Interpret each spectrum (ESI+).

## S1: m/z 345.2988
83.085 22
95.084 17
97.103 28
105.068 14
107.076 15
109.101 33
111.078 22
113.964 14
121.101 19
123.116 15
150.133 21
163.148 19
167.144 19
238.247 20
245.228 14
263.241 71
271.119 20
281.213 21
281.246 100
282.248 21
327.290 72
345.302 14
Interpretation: Composition C20H41O4+; not identified further. Elutes at 7.5 min.

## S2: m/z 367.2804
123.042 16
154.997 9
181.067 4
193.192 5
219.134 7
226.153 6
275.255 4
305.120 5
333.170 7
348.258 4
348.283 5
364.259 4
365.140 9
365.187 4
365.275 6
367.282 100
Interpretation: Composition C20H40NaO4+; not identified further. Another ion of the same compound would help confirm this. Elutes at 7.6 min.

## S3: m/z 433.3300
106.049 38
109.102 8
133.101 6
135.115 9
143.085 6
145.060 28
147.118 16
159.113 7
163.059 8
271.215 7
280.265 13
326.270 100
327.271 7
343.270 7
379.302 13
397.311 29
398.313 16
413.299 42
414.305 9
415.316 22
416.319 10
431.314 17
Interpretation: Composition C27H45O4+; not identified further. Much of the strong signal is not assigned to this ion. Elutes at 7.6 min.

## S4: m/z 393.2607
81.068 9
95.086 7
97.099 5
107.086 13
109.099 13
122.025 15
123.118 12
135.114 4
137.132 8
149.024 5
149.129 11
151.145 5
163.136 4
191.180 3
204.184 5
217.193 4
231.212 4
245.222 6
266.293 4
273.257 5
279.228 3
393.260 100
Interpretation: Ion formula probably C21H38NaO5+. Another ion of the same compound would help confirm this. Elutes at 7.6 min.

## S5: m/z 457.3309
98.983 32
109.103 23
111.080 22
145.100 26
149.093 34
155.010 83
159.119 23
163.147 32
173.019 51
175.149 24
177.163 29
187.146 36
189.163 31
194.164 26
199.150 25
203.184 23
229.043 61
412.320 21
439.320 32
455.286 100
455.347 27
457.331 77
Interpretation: Ion formula probably C29H45O4+. This scan alone may not settle the call. Much of the strong signal is not assigned to this ion. Elutes at 7.6 min.

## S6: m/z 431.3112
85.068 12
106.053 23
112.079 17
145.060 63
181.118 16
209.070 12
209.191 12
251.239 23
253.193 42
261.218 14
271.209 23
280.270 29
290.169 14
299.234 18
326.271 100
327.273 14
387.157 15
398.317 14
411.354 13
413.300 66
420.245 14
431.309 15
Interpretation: Composition C22H43N2O6+; not identified further. This scan alone may not settle the call. Elutes at 7.6 min.

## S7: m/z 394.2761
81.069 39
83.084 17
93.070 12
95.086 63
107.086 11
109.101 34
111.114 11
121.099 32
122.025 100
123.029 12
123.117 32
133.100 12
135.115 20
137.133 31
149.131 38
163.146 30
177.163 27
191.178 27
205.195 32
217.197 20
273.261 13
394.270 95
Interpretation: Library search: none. No confident formula. Small ions: 137.133 C10H17+, 133.100 C10H13+, 123.117 C9H15+, 109.101 C8H13+, 107.086 C8H11+, 95.086 C7H11+, 93.070 C7H9+, 81.069 C6H9+. Elutes at 7.6 min.

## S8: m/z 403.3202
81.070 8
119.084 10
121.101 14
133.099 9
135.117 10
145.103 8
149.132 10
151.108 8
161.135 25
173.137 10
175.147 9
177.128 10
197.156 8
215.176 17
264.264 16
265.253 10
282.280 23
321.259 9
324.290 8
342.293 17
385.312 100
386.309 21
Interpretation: Composition C26H43O3+; not identified further. Elutes at 7.6 min.

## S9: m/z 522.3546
86.096 2
125.001 7
126.000 2
184.073 100 C5H15NO4P+
185.077 12
186.079 2
192.083 1
222.154 2
293.100 2
300.149 2
339.314 2
385.235 2
398.717 2
482.329 2
487.342 2
498.482 2
504.373 2
507.485 2
519.304 2
520.297 2
520.335 3
522.354 41 C26H53NO7P+ precursor
Interpretation: Composition C26H53NO7P+; not identified further. This scan alone may not settle the call. Confidence 0.98. Elutes at 7.6 min.

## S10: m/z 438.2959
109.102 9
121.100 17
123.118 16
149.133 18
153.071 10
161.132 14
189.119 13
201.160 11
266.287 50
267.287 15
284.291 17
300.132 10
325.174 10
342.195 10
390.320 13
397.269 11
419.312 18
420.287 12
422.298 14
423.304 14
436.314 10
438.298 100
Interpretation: Ion formula probably C21H45NO6P+. This scan alone may not settle the call. Elutes at 7.6 min.

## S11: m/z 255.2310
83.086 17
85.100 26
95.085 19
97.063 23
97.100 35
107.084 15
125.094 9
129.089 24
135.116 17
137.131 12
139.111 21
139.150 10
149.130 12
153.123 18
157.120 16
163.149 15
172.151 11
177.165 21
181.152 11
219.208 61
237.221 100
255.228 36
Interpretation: Composition C16H31O2+; not identified further. Elutes at 7.6 min.

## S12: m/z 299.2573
81.070 25 C6H9+
83.085 29 C6H11+
95.085 35 C7H11+
97.101 44 C7H13+
109.100 19
111.115 18
119.085 14 C9H11+
121.101 50 C9H13+
123.115 20
133.100 28 C10H13+
135.115 16
147.117 21 C11H15+
149.131 31
161.132 18 C12H17+
165.124 17
175.147 16
245.224 20
263.237 75 C18H31O+ loss of 2 H2O
264.239 23
281.248 100 C18H33O2+ loss of H2O
283.244 23
299.256 30 C18H35O3+ precursor
Interpretation: Composition C18H35O3+; not identified further. Confidence 1.00. Elutes at 7.7 min.

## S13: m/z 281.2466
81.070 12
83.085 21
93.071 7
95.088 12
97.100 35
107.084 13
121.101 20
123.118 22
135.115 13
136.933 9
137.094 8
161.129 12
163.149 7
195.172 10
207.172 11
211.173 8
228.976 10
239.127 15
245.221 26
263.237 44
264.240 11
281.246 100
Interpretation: Composition C18H33O2+; not identified further. Elutes at 7.7 min.

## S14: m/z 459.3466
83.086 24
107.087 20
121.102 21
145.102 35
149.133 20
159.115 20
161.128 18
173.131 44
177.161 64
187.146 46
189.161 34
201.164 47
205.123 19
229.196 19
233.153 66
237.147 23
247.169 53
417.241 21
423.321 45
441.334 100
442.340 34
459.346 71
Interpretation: Composition C29H47O4+; not identified further. This scan alone may not settle the call. Elutes at 7.7 min.

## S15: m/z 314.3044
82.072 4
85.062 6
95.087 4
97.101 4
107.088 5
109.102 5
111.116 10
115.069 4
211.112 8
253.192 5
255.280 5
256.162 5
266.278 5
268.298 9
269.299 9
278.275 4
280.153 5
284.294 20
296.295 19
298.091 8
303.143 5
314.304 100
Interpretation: Composition C19H40NO2+; not identified further. Elutes at 7.7 min.

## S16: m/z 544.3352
104.107 32 C5H14NO+
146.980 7
162.943 3
184.073 3
198.970 3
278.939 3
339.291 7 C24H37N+•
341.208 2
377.323 2
485.193 2
485.262 64 C23H43NaO7P+ loss of C3H9N
486.266 17
487.266 5
504.337 4
507.511 4
541.329 16
541.837 22
542.186 2
542.335 6
542.379 2
542.834 5
544.335 100 C26H52NNaO7P+ precursor
Interpretation: Likely formula C26H52NO7P ([M+Na]+, ion C26H52NNaO7P+). Likely class: Glycerophospholipids. Confidence 0.94. Elutes at 7.7 min.

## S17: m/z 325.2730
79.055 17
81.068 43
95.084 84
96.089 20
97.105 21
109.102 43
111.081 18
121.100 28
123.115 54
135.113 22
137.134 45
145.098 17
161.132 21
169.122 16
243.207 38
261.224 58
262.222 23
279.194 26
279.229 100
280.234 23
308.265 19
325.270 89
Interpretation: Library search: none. No confident formula. Small ions: 121.100 C9H13+, 79.055 C6H7+. Elutes at 7.9 min.

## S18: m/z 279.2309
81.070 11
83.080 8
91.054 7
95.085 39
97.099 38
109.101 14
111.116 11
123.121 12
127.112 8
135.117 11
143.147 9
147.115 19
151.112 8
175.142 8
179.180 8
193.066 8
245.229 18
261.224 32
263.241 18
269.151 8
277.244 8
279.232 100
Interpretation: Composition C18H31O2+; not identified further. Elutes at 7.9 min.

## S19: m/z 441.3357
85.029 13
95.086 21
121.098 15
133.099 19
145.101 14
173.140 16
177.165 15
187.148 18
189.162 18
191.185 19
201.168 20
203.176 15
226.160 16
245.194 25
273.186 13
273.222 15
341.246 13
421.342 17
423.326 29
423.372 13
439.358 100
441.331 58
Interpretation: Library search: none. No confident formula. Losses from the precursor: H2O to 423.326. Small ions: 145.101 C11H13+, 95.086 C7H11+, 85.029 C4H5O2+. Elutes at 7.9 min.

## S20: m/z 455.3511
95.084 7 C7H11+
111.079 4
121.100 5 C9H13+
133.101 4 C10H13+
135.115 6
147.116 4 C11H15+
149.131 7 C11H17+
151.113 4
161.134 4
165.128 4 C11H17O+
189.163 4 C14H21+
207.176 4
219.174 11 C15H23O+
243.171 5
261.186 19
289.217 5 C19H29O2+
301.215 5 C20H29O2+
315.232 5 C21H31O2+
397.307 6 C27H41O2+ loss of C3H6O
437.339 20 C30H45O2+ loss of H2O
453.318 26
455.351 100 C30H47O3+ precursor
Interpretation: Likely formula C30H46O3 ([M+H]+, ion C30H47O3+). Confidence 0.78. Elutes at 8.0 min.

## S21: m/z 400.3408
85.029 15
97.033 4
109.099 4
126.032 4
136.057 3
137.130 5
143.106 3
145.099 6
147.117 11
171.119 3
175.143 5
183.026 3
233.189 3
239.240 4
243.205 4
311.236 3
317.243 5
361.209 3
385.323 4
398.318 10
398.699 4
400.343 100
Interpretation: Ion formula probably C23H46NO4+. Elutes at 8.0 min.

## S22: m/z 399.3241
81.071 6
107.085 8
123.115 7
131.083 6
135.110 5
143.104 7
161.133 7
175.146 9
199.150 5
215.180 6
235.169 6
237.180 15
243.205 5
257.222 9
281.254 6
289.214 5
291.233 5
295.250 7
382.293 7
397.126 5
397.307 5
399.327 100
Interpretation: Ion formula probably C27H43O2+. Elutes at 8.0 min.

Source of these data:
Species: Mus musculus
Acquired on: maXis
This injection: health: autism spectrum disorder model
Dataset: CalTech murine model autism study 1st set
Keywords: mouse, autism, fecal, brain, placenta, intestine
